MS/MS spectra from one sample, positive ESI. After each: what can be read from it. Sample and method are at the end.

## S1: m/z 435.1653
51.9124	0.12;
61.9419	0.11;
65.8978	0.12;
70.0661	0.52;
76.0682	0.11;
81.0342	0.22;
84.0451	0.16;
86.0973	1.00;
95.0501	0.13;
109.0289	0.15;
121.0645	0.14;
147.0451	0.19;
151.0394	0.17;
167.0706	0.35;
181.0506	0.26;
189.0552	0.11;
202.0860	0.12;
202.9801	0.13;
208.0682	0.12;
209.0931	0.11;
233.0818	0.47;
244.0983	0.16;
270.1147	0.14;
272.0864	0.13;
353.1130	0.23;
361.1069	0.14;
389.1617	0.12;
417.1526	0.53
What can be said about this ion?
Precursor loses CH2O2 to 389.1617. By mass alone: 109.0289 C6H5O2+, 95.0501 C6H7O+, 86.0973 C5H12N+, 84.0451 C4H6NO+, 81.0342 C5H5O+, 70.0661 C4H8N+. Observed at 9.9 min.

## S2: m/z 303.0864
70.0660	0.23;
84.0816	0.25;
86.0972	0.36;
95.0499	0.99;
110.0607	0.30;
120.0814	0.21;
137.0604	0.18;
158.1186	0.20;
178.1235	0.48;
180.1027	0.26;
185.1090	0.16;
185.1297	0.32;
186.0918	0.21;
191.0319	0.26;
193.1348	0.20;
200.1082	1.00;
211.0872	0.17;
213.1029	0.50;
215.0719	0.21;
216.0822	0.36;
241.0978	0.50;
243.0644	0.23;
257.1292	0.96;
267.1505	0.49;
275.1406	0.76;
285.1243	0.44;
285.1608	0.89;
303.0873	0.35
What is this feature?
By mass alone: 158.1186 C8H16NO2+, 120.0814 C8H10N+, 110.0607 C6H8NO+, 95.0499 C6H7O+, 86.0972 C5H12N+, 84.0816 C5H10N+, 70.0660 C4H8N+. Observed at 9.9 min.

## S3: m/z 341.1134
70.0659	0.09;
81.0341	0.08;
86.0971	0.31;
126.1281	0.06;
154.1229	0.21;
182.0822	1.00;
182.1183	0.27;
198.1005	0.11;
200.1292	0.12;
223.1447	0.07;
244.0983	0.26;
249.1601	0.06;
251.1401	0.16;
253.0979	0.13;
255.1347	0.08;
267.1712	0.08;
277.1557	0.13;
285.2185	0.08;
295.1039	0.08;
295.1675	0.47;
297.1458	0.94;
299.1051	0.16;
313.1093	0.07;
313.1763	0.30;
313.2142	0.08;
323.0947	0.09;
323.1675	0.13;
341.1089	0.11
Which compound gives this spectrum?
Best ion formula, uncertain: C18H17N2O5+. Another ion of the same compound would help confirm this. Observed at 9.9 min.

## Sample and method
Source given for the study: cereal vinegar sediment (food)
MS platform: Q Exactive HF-X
Sample metadata: method: positive mode, HSS T3, Q Exactive HF-X; extract: 80% methanol; material: cereal vinegar sediment
Title: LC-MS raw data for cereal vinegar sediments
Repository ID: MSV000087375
